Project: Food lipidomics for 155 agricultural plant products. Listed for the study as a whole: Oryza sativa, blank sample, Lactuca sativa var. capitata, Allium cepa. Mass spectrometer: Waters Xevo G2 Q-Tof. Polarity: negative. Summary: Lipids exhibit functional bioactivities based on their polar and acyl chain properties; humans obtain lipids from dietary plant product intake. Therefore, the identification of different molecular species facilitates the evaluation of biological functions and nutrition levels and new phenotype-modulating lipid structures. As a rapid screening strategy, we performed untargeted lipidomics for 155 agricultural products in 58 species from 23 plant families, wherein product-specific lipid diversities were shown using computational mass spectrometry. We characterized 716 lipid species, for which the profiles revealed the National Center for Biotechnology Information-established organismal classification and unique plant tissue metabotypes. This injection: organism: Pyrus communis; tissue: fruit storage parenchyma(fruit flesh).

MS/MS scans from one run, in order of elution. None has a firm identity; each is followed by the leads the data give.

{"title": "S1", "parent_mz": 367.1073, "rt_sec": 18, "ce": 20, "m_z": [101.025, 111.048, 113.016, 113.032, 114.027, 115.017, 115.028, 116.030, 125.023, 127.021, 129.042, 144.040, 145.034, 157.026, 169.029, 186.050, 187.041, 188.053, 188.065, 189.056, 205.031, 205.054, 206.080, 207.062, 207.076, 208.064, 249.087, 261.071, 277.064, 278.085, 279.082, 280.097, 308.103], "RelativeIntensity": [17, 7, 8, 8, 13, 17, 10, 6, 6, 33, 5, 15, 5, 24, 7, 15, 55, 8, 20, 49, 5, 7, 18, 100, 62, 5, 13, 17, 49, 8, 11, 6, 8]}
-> Tentative formulas, best first: C15H19N4O5S- (97% of fragment height).

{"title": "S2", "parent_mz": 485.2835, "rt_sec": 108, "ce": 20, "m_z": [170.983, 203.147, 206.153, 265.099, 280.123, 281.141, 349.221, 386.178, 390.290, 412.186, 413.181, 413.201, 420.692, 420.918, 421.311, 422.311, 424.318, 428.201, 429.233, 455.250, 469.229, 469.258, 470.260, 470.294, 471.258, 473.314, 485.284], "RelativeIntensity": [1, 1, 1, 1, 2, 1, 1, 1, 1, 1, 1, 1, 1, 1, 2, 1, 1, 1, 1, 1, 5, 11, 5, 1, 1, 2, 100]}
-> Best ion formula, uncertain: C29H42O4P-. This scan alone may not settle the call.

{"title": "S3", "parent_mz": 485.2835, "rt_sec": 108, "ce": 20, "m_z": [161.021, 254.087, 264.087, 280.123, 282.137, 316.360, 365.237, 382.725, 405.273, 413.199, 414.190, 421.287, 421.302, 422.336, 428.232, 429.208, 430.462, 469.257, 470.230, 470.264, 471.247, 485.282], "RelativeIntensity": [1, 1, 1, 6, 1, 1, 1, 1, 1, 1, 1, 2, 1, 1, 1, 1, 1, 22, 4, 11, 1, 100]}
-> Best ion formula, uncertain: C29H42O4P-. (p = 0.59).
Candidates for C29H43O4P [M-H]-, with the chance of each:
  CC(C)(C)c1cc2c(c(C(C)(C)C)c1)OP(=O)(O)Oc1c(cc(C(C)(C)C)cc1C(C)(C)C)C2 0.45
  none of these 0.55

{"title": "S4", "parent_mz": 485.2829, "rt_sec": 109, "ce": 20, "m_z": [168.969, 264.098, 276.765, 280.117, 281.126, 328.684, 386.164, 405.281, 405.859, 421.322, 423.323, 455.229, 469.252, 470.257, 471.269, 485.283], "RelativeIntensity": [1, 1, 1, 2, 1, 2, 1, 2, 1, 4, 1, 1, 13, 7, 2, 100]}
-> Best ion formula, uncertain: C29H42O4P-. This scan alone may not settle the call. (p = 0.72).
Candidates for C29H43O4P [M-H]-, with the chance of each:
  CC(C)(C)c1cc2c(c(C(C)(C)C)c1)OP(=O)(O)Oc1c(cc(C(C)(C)C)cc1C(C)(C)C)C2 0.34
  none of these 0.66

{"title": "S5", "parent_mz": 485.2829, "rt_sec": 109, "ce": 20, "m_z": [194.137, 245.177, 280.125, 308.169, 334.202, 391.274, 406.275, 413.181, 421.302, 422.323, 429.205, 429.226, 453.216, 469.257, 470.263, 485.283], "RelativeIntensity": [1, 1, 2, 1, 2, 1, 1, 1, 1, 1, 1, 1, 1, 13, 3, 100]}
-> Best ion formula, uncertain: C29H42O4P-. This scan alone may not settle the call. (p = 0.72).
Candidates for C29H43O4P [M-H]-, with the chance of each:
  CC(C)(C)c1cc2c(c(C(C)(C)C)c1)OP(=O)(O)Oc1c(cc(C(C)(C)C)cc1C(C)(C)C)C2 0.34
  none of these 0.66

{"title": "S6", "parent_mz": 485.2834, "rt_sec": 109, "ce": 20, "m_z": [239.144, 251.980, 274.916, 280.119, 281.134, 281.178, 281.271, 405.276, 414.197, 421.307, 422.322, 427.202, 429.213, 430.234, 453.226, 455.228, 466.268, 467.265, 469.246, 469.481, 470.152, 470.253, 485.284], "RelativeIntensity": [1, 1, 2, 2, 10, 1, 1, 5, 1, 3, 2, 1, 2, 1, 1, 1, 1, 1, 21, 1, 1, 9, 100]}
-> Best ion formula, uncertain: C29H42O4P-. This scan alone may not settle the call. (p = 0.72).
Candidates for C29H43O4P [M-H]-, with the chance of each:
  CC(C)(C)c1cc2c(c(C(C)(C)C)c1)OP(=O)(O)Oc1c(cc(C(C)(C)C)cc1C(C)(C)C)C2 0.34
  none of these 0.66

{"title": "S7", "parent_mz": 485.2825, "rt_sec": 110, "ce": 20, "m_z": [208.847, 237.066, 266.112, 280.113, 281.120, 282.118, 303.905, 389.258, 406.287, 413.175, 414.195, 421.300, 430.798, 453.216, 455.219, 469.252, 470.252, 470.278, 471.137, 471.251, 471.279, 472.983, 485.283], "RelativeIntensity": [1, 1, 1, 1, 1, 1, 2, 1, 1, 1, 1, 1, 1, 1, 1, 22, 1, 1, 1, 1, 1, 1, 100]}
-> Best ion formula, uncertain: C29H42O4P-. This scan alone may not settle the call. (p = 0.72).
Candidates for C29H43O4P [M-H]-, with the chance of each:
  CC(C)(C)c1cc2c(c(C(C)(C)C)c1)OP(=O)(O)Oc1c(cc(C(C)(C)C)cc1C(C)(C)C)C2 0.34
  none of these 0.66

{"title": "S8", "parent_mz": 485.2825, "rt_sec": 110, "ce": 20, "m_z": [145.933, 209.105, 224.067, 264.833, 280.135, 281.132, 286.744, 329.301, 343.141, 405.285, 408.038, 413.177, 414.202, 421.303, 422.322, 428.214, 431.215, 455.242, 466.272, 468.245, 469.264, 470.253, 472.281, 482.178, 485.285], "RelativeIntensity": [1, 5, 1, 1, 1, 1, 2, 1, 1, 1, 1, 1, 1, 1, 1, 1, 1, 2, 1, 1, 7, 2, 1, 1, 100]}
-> Best ion formula, uncertain: C29H42O4P-. This scan alone may not settle the call.

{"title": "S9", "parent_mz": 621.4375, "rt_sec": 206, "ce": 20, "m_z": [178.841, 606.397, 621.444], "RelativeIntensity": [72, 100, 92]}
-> Best ion formula, uncertain: C36H61O8-. This scan alone may not settle the call. Some main peaks are unassigned, so the spectrum may be mixed.

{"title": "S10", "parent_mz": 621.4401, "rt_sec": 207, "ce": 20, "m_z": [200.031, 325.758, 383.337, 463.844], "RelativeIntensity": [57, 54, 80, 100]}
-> Best ion formula, uncertain: C36H61O8-. This scan alone may not settle the call. Some main peaks are unassigned, so the spectrum may be mixed.

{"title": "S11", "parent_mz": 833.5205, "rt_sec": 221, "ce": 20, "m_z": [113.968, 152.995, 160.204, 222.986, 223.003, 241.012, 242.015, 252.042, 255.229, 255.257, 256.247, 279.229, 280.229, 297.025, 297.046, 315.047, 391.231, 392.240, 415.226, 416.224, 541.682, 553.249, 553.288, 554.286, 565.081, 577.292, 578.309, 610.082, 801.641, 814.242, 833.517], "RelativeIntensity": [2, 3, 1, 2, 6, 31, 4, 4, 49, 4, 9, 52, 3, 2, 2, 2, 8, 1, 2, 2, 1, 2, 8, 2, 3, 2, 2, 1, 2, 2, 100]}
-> The ion is C43H78O13P-.

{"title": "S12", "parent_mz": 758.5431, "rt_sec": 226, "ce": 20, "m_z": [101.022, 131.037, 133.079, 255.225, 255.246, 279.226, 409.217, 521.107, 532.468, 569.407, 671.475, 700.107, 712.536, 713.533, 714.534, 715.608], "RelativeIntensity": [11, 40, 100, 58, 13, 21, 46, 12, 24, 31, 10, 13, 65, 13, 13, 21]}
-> Mass differences fit CH2O2 to 712.536. Best ion formula, uncertain: C41H76NO11-. This scan alone may not settle the call. Some main peaks are unassigned, so the spectrum may be mixed.

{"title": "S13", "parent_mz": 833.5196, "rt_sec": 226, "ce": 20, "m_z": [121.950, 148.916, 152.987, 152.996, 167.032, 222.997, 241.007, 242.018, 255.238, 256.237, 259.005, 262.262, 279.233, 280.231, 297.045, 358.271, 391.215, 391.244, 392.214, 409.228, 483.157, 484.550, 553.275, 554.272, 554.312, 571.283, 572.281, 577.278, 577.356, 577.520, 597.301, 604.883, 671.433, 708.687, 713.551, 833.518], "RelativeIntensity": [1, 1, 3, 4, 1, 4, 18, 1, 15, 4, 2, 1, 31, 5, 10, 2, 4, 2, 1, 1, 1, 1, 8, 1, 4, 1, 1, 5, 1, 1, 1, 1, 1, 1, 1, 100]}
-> A weak lead: PI 34:2, C43H79O13P, [M-H]-. (p = 0.54)

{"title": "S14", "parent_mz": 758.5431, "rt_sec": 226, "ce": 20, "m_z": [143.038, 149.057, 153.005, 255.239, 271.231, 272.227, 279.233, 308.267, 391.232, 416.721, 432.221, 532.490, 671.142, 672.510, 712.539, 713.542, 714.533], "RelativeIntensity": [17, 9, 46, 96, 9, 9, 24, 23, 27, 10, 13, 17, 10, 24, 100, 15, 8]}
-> Mass differences fit CH2O2 to 712.539. Best ion formula, uncertain: C41H76NO11-. This scan alone may not settle the call. (p = 0.83)

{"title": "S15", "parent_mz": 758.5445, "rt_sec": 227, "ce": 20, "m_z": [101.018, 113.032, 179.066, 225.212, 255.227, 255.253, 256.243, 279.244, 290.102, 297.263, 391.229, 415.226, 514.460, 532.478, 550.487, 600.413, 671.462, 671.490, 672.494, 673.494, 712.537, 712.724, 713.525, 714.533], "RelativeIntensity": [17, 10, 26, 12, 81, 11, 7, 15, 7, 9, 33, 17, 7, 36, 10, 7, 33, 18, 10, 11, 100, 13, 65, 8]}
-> Mass differences fit CH3NO to 713.525, CH2O2 to 712.537. The ion is C41H76NO11-. Likely class: Sphingolipids. This scan alone may not settle the call. (p = 0.97)
